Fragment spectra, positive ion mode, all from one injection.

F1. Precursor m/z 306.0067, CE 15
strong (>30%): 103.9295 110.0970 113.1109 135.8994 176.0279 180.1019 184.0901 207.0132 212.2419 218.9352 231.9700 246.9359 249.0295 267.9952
Neutral losses: C3H9N to 246.9359. Retention 8.9 min.

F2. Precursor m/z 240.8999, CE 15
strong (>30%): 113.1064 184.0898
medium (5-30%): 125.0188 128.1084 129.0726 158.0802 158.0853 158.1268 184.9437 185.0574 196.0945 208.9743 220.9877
No annotation. Retention 8.9 min.

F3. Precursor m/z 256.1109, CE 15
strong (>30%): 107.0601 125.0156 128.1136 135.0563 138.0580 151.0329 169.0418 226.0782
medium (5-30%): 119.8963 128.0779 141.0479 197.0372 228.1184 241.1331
Neutral losses: CO to 228.1184. By mass alone: 107.0601 C6H7N2+. Retention 9.2 min.

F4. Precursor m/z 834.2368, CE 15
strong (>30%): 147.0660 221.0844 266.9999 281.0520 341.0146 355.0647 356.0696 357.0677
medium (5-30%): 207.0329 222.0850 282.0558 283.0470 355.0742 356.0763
Reads as siloxane background ion. Retention 9.4 min.

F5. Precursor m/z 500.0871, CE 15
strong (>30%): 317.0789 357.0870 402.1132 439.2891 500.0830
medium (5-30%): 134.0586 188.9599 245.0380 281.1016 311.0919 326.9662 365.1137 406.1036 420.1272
Neutral losses: H3PO4 to 402.1132. Retention 11.3 min.

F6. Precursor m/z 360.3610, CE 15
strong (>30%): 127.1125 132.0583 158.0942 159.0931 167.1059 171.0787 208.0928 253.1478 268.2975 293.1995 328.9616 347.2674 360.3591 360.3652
Tentative composition C25H46N+. A better scan would help confirm this. Much of the strong signal is not assigned to this ion. The spectrum may be mixed. Retention 11.6 min.

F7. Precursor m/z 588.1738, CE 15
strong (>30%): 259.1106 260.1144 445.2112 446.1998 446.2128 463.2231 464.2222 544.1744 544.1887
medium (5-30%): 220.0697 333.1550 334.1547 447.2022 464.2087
Neutral losses: CO2 to 544.1887. Retention 11.7 min.

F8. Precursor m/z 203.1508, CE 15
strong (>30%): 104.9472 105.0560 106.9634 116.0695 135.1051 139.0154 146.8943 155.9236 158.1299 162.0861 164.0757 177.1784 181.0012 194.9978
Neutral losses: CH3NO to 158.1299. Tentative composition C8H19N4O2+. This spectrum alone may not be enough to confirm it. Much of the strong signal is not assigned to this ion. Retention 14.3 min.

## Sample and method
MS platform: Waters SYNAPT G2-S
